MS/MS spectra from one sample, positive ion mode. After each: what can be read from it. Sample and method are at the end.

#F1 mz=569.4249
weak (below 5%): [111.1169 [C8H15+]]
medium (5-20%): [371.2264 [C16H35O9+ (C13H26O lost)]	327.2007 [C14H31O8+]	283.1743 [C12H27O7+]	239.1484 [C10H23O6+]	195.1225 [C8H19O5+]	177.1119	97.1014 [C7H13+]	87.0443 [C4H7O2+]	83.0859 [C6H11+]	69.0704 [C5H9+]	55.0549 [C4H7+]]
very strong (above 50% of base peak): [133.0858	89.0600 [C4H9O2+]]
-> Ion C29H61O10+, likely [M+H]+ of C29H60O10; structure open. tR 2.7 min.

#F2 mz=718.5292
medium (5-20%): [503.3052 [C22H47O12+]	371.2266 [C16H35O9+]	327.2004 [C14H31O8+]	283.1743 [C12H27O7+]	239.1483 [C10H23O6+]	195.1224 [C8H19O5+]	97.1014 [C7H13+]	87.0444 [C4H7O2+]	83.0859 [C6H11+]	69.0704 [C5H9+]	55.0549 [C4H7+]]
strong (20-50%): [177.1118]
very strong (above 50% of base peak): [133.0858	89.0600 [C4H9O2+]]
-> Ion C35H76NO13+, likely [M+NH4]+ of C35H72O13; structure open. Likely class: Organooxygen compounds. tR 2.7 min.
Structure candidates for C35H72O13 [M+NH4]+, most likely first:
  49% CCCCCCCCCCCOCCOCCOCCOCCOCCOCCOCCOCCOCCOCCOCCOCCO
  51% something else

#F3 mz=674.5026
weak (below 5%): [415.2527 [C18H39O10+]]
medium (5-20%): [371.2262	327.2004 [C14H31O8+]	283.1744 [C12H27O7+]	239.1483 [C10H23O6+]	97.1014 [C7H13+]	87.0444 [C4H7O2+]	83.0859 [C6H11+]	69.0704 [C5H9+]	55.0549 [C4H7+]]
strong (20-50%): [459.2787 [C20H43O11+]	177.1118]
very strong (above 50% of base peak): [133.0858	89.0600 [C4H9O2+]]
-> Ion formula probably C33H72NO12+. tR 2.7 min.
Structure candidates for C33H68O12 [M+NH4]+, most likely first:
  24% CCCCCCCCCCCOCCOCCOCCOCCOCCOCCOCCOCCOCCOCCOCCO
  76% something else

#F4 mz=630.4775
weak (below 5%): [221.1377 [C10H21O5+]	83.0859 [C6H11+]	55.0549 [C4H7+]]
medium (5-20%): [371.2265 [C16H35O9+]	327.2005 [C14H31O8+]	283.1744 [C12H27O7+]	239.1483 [C10H23O6+]	177.1118	97.1015 [C7H13+]	87.0444 [C4H7O2+]	69.0704 [C5H9+]]
strong (20-50%): [415.2528 [C18H39O10+]]
very strong (above 50% of base peak): [133.0858	89.0600 [C4H9O2+]]
-> Ion C31H68NO11+, likely [M+NH4]+ of C31H64O11; structure open. tR 2.8 min.
Structure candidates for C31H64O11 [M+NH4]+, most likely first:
  35% CCCCCCCCCCCOCCOCCOCCOCCOCCOCCOCCOCCOCCOCCO
  7% CCCCCC(CCCCC)OCCOCCOCCOCCOCCOCCOCCOCCOCCOCCO
  58% something else

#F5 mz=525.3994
weak (below 5%): [151.0963 [C6H15O4+]	111.1168 [C8H15+]	57.0705]
medium (5-20%): [283.1741	239.1481 [C10H23O6+]	195.1225 [C8H19O5+]	177.1118	97.1015 [C7H13+]	83.0859 [C6H11+]	69.0704 [C5H9+]	55.0548 [C4H7+]]
strong (20-50%): [327.2005 [C14H31O8+ (C13H26O lost)]]
very strong (above 50% of base peak): [133.0858	89.0600 [C4H9O2+]]
-> Ion formula probably C27H57O9+. tR 2.8 min.
Structure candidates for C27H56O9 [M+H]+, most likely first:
  7% OCCCCCCCCCCCCCOCCOCCOCCOCCOCCOCCOCCO (in silico)
  3% CCCCCCCCCCCC(O)COCCOCCOCCOCCOCCOCCOCCO (in silico)
  90% something else

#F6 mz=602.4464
weak (below 5%): [602.4463 [C29H64NO11+ precursor]	283.1745	215.2001	131.0701	85.1015 [C6H13+]	73.0653]
medium (5-20%): [221.1378 [C10H21O5+]	87.0444 [C4H7O2+]	71.0860 [C5H11+]	57.0705 [C4H9+]]
strong (20-50%): [459.2788 [C20H43O11+ (C9H21N lost)]	177.1118]
very strong (above 50% of base peak): [133.0858	89.0600 [C4H9O2+]]
-> [M+NH4]+ of C29H60O11; best candidate, uncertain: CCCCCCCCCOCCOCCOCCOCCOCCOCCOCCOCCOCCOCCO. Likely class: Organooxygen compounds. tR 2.8 min.
Structure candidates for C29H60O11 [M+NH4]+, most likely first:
  59% CCCCCCCCCOCCOCCOCCOCCOCCOCCOCCOCCOCCOCCO
  41% something else

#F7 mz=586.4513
weak (below 5%): [327.2002 [C14H31O8+]	283.1742 [C12H27O7+]	134.0891	97.1015 [C7H13+]]
medium (5-20%): [177.1118	90.0633	87.0444 [C4H7O2+]	85.1016 [C6H13+]	71.0860 [C5H11+]	69.0704 [C5H9+]	57.0705 [C4H9+]]
strong (20-50%): [371.2264 [C16H35O9+]	133.0858]
very strong (above 50% of base peak): [89.0600 [C4H9O2+]]
-> Ion C29H64NO10+, likely [M+NH4]+ of C29H60O10; structure open. tR 2.8 min.

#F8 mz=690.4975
weak (below 5%): [547.3318 [C24H51O13+ (C9H21N lost)]	259.2259 [C15H31O3+]	221.1378 [C10H21O5+]	131.0702]
medium (5-20%): [215.2000 [C13H27O2+]	117.0910 [C6H13O2+]	87.0444 [C4H7O2+]	85.1015 [C6H13+]	73.0653 [C4H9O+]	57.0705 [C4H9+]]
strong (20-50%): [177.1118	71.0860 [C5H11+]]
very strong (above 50% of base peak): [133.0858	89.0600 [C4H9O2+]]
-> [M+NH4]+ of C33H68O13; best candidate, uncertain: CCCCCCCCCOCCOCCOCCOCCOCCOCCOCCOCCOCCOCCOCCOCCO. Likely class: Organooxygen compounds. tR 2.8 min.
Structure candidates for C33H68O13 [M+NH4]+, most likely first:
  53% CCCCCCCCCOCCOCCOCCOCCOCCOCCOCCOCCOCCOCCOCCOCCO
  47% something else

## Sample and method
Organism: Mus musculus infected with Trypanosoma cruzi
Mass spectrometer: q-exactive plus
Study design: Left ventricles from mice chronically infected with Trypanosoma cruzi and from uninfected controls were divided into inner and outer wall sections. The study maps metabolite distribution across the ventricular wall in infected versus control hearts.
Health: chronic Chagas disease
Treatment: Trypanosoma cruzi infection
Material: left ventricle, outer wall
Project: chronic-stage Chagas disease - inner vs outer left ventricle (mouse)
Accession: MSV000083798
